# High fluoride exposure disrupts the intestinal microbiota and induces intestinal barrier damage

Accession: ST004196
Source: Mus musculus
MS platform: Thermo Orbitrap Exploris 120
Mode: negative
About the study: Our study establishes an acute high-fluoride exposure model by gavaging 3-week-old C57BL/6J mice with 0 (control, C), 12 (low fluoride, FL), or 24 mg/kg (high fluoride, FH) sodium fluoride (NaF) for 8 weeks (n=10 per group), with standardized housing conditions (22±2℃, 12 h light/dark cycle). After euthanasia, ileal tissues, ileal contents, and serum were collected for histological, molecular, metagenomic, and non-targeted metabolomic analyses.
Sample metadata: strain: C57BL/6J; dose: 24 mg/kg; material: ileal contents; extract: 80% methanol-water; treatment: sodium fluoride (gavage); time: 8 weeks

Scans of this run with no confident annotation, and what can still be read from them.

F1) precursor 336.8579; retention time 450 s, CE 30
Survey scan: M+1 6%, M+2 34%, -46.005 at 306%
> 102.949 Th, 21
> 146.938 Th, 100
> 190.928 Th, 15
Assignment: Reads as inorganic or metal-containing ion.

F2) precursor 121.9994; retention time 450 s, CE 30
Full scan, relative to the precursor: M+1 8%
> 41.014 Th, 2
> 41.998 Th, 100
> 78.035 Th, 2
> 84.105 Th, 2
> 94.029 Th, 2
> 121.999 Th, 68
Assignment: Tentative composition C4N3O2-. This scan alone may not settle the call.

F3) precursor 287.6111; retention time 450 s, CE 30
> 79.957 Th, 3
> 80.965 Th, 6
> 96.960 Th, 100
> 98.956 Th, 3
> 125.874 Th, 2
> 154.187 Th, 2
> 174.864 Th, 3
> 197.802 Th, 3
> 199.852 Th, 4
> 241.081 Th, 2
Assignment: Reads as inorganic or metal-containing ion.
